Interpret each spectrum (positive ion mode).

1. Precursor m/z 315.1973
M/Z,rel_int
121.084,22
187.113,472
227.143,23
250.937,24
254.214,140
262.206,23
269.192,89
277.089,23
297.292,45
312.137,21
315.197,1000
Tentative composition C20H27O3+. This scan alone may not settle the call. tR 3.8 min.
Possible structures for C20H26O3 [M+H]+ (probability): CC(C)c1ccc2c(c1)C(=O)CC1C(C)(C(=O)O)CCCC21C: 0.10 | not listed: 0.90
Assigned peaks: 315.197 = precursor | 269.192 = C19H25O+ (CH2O2 lost) | 187.113 = C13H15O+ (C7H12O2 lost)

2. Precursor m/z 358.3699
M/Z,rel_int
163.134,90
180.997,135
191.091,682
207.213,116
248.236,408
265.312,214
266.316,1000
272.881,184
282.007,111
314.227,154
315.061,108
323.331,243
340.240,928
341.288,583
Tentative composition C22H48NO2+. Much of the strong signal is not assigned to this ion. tR 3.9 min.

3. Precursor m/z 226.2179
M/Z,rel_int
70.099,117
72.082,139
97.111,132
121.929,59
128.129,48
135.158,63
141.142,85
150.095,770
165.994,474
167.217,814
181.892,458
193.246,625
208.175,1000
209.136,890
Tentative composition C14H28NO+. This scan alone may not settle the call. Much of the strong signal is not assigned to this ion. tR 3.9 min.

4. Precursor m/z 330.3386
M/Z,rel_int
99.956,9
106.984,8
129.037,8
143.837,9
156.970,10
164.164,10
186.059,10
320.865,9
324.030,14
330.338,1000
Tentative composition C20H44NO2+. This scan alone may not settle the call. tR 4.0 min.

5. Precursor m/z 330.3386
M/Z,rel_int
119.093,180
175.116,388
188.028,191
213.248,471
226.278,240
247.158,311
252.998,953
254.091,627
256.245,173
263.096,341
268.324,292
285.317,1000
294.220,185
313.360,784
Tentative composition C20H44NO2+. Much of the strong signal is not assigned to this ion. tR 4.0 min.

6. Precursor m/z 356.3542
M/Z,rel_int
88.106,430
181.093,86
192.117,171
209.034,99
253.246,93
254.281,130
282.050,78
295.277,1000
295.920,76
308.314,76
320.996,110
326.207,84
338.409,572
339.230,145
Tentative composition C22H46NO2+. Much of the strong signal is not assigned to this ion. tR 4.0 min.

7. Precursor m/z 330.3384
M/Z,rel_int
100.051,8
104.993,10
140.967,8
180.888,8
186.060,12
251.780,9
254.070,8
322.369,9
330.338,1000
Tentative composition C20H44NO2+. tR 4.2 min.

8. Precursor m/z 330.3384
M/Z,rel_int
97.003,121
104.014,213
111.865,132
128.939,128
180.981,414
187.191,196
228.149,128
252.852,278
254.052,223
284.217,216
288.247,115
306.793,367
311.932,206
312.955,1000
Tentative composition C20H44NO2+. Much of the strong signal is not assigned to this ion. tR 4.2 min.

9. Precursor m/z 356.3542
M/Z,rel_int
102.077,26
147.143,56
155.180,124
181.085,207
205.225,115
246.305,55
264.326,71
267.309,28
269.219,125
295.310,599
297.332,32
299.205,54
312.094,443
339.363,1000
Tentative composition C22H46NO2+. Much of the strong signal is not assigned to this ion. tR 4.2 min.

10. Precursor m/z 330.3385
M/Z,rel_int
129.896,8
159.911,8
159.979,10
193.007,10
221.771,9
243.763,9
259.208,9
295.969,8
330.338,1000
Tentative composition C20H44NO2+. tR 4.3 min.

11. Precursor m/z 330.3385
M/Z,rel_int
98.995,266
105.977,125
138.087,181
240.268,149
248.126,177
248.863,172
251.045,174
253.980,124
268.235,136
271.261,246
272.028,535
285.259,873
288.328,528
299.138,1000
Tentative composition C20H44NO2+. Much of the strong signal is not assigned to this ion. tR 4.3 min.

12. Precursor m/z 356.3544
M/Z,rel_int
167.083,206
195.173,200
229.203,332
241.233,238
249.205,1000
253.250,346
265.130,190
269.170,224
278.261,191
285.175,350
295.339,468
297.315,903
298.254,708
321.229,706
Tentative composition C22H46NO2+. This scan alone may not settle the call. Much of the strong signal is not assigned to this ion. tR 4.4 min.

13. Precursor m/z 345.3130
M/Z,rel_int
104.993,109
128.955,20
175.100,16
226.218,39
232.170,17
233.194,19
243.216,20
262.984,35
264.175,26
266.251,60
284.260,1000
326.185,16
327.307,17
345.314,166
Tentative composition C19H41N2O3+. This scan alone may not settle the call. tR 4.4 min.
Assigned peaks: 345.314 = precursor | 284.260 = C17H34NO2+ (C2H7NO lost)

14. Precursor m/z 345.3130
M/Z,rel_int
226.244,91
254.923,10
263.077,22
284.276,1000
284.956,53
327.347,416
Tentative composition C19H41N2O3+. This scan alone may not settle the call. Much of the strong signal is not assigned to this ion. tR 4.4 min.

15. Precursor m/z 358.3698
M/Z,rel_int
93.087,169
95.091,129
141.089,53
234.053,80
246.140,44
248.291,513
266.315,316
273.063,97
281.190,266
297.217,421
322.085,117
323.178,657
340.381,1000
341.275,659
Tentative composition C22H48NO2+. Much of the strong signal is not assigned to this ion. tR 4.4 min.

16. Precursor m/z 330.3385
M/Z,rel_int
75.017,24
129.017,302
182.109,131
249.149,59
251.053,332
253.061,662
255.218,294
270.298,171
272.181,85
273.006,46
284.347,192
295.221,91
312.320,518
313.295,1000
Tentative composition C20H44NO2+. Much of the strong signal is not assigned to this ion. tR 4.5 min.

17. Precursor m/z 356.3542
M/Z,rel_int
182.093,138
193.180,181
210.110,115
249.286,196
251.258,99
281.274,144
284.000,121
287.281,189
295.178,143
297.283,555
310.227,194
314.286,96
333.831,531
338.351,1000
Tentative composition C22H46NO2+. Much of the strong signal is not assigned to this ion. tR 4.6 min.

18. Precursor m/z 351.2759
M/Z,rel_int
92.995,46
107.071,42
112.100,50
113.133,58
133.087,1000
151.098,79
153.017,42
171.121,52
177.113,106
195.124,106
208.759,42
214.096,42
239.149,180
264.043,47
Tentatively 3,6,9,12,15-Pentaoxatricosan-1-ol, CCCCCCCCOCCOCCOCCOCCOCCO (C18H38O6, [M+H]+). Class: Organooxygen compounds. tR 4.8 min.
Possible structures for C18H38O6 [M+H]+ (probability): 3,6,9,12,15-Pentaoxatricosan-1-ol, CCCCCCCCOCCOCCOCCOCCOCCO: 0.68 | not listed: 0.32
Assigned peaks: 239.149 = C10H23O6+ (C8H16 lost) | 195.124 = C8H19O5+ (C10H20O lost) | 177.113 = C8H17O4+ (C10H22O2 lost) | 151.098 = C6H15O4+ | 133.087 = C6H13O3+ | 113.133 = C8H17+ | 107.071 = C4H11O3+

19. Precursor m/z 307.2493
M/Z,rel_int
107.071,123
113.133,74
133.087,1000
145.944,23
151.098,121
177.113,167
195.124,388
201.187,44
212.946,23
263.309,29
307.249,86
[M+H]+ of C16H34O5, probably CCCCCCCCOCCOCCOCCOCCO. Class: Organooxygen compounds. tR 4.9 min.
Possible structures for C16H34O5 [M+H]+ (probability): CCCCCCCCOCCOCCOCCOCCO: 0.82 | not listed: 0.18
Assigned peaks: 307.249 = precursor | 201.187 = C12H25O2+ (*CCOCCOCCCCCCCC) | 195.124 = C8H19O5+ (*OCCOCCOCCOCCO) | 177.113 = C8H17O4+ (*CCOCCOCCOCCO) | 151.098 = C6H15O4+ (*OCCOCCOCCO) | 133.087 = C6H13O3+ (*CCOCCOCCO) | 113.133 = C8H17+ (*CCCCCCCC) | 107.071 = C4H11O3+ (*OCCOCCO)

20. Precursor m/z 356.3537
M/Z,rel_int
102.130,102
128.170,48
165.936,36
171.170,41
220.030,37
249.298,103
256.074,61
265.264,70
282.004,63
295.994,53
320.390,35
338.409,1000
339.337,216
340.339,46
Ion formula C22H46NO2+; adduct and structure open. Much of the strong signal is not assigned to this ion. tR 5.0 min.

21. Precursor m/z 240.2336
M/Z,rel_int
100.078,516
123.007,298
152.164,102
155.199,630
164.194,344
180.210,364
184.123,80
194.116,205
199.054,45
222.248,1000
Tentative composition C15H30NO+. This scan alone may not settle the call. Much of the strong signal is not assigned to this ion. tR 5.3 min.

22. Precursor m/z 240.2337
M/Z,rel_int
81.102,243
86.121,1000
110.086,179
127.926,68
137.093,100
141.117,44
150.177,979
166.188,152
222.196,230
Tentative composition C15H30NO+. This scan alone may not settle the call. Much of the strong signal is not assigned to this ion. tR 5.5 min.

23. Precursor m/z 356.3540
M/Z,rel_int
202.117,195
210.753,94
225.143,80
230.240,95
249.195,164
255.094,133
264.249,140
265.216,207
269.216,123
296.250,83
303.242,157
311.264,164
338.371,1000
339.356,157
Tentative composition C22H46NO2+. Much of the strong signal is not assigned to this ion. tR 5.5 min.

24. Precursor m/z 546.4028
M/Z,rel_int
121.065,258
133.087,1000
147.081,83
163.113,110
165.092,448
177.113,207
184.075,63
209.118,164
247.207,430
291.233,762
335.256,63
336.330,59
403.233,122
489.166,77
[M+NH4]+ of C29H52O8; a weak lead is CCCCCCCCCc1ccc(OCCOCCOCCOCCOCCOCCOCCO)cc1 or something close to it. tR 5.6 min.
Possible structures for C29H52O8 [M+NH4]+ (probability): CCCCCCCCCc1ccc(OCCOCCOCCOCCOCCOCCOCCO)cc1: 0.21 | CCCCCCC(C)(C)c1ccc(OCCOCCOCCOCCOCCOCCOCCO)cc1: 0.17 | not listed: 0.62
Assigned peaks: 291.233 = C19H31O2+ | 247.207 = C17H27O+ | 209.118 = C12H17O3+ | 165.092 = C10H13O2+ | 163.113 = C11H15O+ | 147.081 = C10H11O+ | 121.065 = C8H9O+

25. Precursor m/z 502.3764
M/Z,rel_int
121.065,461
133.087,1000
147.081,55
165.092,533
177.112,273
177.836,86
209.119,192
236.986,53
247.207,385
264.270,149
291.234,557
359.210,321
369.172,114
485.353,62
[M+NH4]+ of C27H48O7; a weak lead is CCCCCCCCCc1ccc(OCCOCCOCCOCCOCCOCCO)cc1 or something close to it. Class: Benzene and substituted derivatives. tR 5.6 min.
Possible structures for C27H48O7 [M+NH4]+ (probability): CCCCCCCCCc1ccc(OCCOCCOCCOCCOCCOCCO)cc1: 0.37 | CCCCCCC(C)(C)c1ccc(OCCOCCOCCOCCOCCOCCO)cc1: 0.29 | CCC(C)CCC(CC)c1ccc(OCCOCCOCCOCCOCCOCCO)cc1: 0.04 | not listed: 0.30
Assigned peaks: 264.270 = C18H34N+ | 247.207 = C17H27O+ | 209.119 = C12H17O3+ | 165.092 = C10H13O2+ | 147.081 = C10H11O+ | 121.065 = C8H9O+

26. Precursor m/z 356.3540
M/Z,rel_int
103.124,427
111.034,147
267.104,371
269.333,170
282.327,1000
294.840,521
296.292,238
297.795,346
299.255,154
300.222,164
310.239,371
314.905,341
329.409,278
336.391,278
Tentative composition C22H46NO2+. Much of the strong signal is not assigned to this ion. tR 5.7 min.

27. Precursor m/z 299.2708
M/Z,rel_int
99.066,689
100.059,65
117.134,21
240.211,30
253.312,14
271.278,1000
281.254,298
Ion formula C17H35N2O2+; adduct and structure open. This scan alone may not settle the call. tR 5.8 min.

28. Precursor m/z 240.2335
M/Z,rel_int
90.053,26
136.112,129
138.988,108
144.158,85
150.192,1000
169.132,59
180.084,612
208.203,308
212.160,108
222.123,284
Tentative composition C15H30NO+. This scan alone may not settle the call. Much of the strong signal is not assigned to this ion. tR 5.8 min.

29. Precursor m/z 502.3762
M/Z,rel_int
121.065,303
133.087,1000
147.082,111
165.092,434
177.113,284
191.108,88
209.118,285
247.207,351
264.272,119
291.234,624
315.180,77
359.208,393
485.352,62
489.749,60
[M+NH4]+ of C27H48O7; a weak lead is CCCCCCCCCc1ccc(OCCOCCOCCOCCOCCOCCO)cc1 or something close to it. tR 5.8 min.
Possible structures for C27H48O7 [M+NH4]+ (probability): CCCCCCCCCc1ccc(OCCOCCOCCOCCOCCOCCO)cc1: 0.37 | CCCCCCC(C)(C)c1ccc(OCCOCCOCCOCCOCCOCCO)cc1: 0.29 | CCC(C)CCC(CC)c1ccc(OCCOCCOCCOCCOCCOCCO)cc1: 0.04 | not listed: 0.30
Assigned peaks: 359.208 = C18H31O7+ (C9H21N lost) | 247.207 = C17H27O+ | 209.118 = C12H17O3+ | 191.108 = C12H15O2+ | 165.092 = C10H13O2+ | 147.082 = C10H11O+ | 121.065 = C8H9O+

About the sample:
Source: Homo sapiens
MS platform: LTQ Orbitrap Velos
Study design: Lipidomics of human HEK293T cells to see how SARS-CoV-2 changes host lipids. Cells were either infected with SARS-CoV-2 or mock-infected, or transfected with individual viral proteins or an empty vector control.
Time: 48 h
Treatment: viral protein orf7b plasmid
Material: cells
Strain: HEK293T
Project: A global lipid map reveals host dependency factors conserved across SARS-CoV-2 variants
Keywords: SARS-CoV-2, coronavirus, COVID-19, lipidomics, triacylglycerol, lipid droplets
